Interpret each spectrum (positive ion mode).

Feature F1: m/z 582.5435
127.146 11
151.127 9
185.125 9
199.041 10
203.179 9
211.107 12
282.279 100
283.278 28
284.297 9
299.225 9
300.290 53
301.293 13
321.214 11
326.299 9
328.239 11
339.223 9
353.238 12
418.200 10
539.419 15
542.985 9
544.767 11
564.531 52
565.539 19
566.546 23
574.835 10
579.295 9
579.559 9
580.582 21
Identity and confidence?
Ion formula probably C36H72NO4+. Estimated probability 0.81. RT 752 s.
Peak formulas, by exact mass: 203.179 C15H23+; 282.279 C18H36NO+; 284.297 C18H38NO+; 300.290 C18H38NO2+; 564.531 C36H70NO3+ (loss of H2O)

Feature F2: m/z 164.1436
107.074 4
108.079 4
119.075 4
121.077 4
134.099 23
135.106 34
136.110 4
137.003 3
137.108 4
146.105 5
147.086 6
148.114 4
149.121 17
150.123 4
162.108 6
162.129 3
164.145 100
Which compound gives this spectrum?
Losses from the precursor: C4H8 to 108.079. Formula: undetermined. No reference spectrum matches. RT 778 s.

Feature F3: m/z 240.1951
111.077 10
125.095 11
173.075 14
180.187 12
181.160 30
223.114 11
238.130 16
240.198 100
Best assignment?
Ion formula probably C14H26NO2+. This scan alone may not settle the call. Estimated probability 0.72. RT 778 s.
Peak formulas, by exact mass: 125.095 C8H13O+; 181.160 C12H21O+ (loss of C2H5NO); 240.198 C14H26NO2+ precursor

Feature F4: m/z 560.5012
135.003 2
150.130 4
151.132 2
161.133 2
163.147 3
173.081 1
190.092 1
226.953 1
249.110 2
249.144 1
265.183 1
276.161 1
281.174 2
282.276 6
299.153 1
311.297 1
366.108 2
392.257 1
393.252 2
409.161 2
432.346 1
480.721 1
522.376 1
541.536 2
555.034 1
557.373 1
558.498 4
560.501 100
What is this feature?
Composition C34H67NNaO3+; not identified further. This ion alone may not settle the call. RT 801 s.

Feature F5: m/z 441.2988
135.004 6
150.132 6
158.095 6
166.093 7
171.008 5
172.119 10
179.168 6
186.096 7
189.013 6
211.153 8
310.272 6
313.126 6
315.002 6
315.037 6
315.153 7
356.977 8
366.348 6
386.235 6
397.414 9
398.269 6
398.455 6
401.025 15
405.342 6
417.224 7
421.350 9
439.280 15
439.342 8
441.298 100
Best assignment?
Ion formula probably C26H42NaO4+. This ion alone may not settle the call. RT 811 s.

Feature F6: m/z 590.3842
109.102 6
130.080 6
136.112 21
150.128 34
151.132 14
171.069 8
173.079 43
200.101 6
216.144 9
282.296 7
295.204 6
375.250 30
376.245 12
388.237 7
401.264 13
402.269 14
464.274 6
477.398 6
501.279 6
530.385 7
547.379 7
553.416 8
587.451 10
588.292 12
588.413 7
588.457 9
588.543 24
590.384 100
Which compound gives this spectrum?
Losses from the precursor: HNCO to 547.379. Fragments with one fitting formula: 109.102 C8H13+. Formula: undetermined. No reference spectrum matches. RT 813 s.

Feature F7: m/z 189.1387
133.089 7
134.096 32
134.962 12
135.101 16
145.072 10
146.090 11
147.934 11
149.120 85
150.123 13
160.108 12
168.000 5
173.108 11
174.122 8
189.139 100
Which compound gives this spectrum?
Composition C12H17N2+; not identified further. This scan alone may not settle the call. Estimated probability 0.97. RT 813 s.
Peak formulas, by exact mass: 134.096 C9H12N+ (loss of C3H5N); 173.108 C11H13N2+ (loss of CH4); 189.139 C12H17N2+ precursor

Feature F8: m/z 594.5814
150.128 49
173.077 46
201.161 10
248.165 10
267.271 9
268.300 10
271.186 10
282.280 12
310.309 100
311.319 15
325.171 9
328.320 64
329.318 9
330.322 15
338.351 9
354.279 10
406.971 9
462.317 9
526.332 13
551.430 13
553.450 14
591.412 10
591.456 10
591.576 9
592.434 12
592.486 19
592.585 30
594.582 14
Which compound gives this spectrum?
Ion formula probably C38H76NO3+. This scan alone may not settle the call. Estimated probability 0.72. RT 821 s.
Candidates for C38H75NO3 [M+H]+, with the chance of each: 13% 2-(octadecanoylamino)ethyl octadecanoate, CCCCCCCCCCCCCCCCCC(=O)NCCOC(=O)CCCCCCCCCCCCCCCCC; 87% other
Peak formulas, by exact mass: 150.128 C10H16N+; 201.161 C15H21+; 268.300 C18H38N+; 282.280 C18H36NO+; 310.309 C20H40NO+; 328.320 C20H42NO2+; 594.582 C38H76NO3+ precursor

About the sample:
Species: Streptococcus gordonii
MS platform: maXis
Sample: material: biofilm extract
Title: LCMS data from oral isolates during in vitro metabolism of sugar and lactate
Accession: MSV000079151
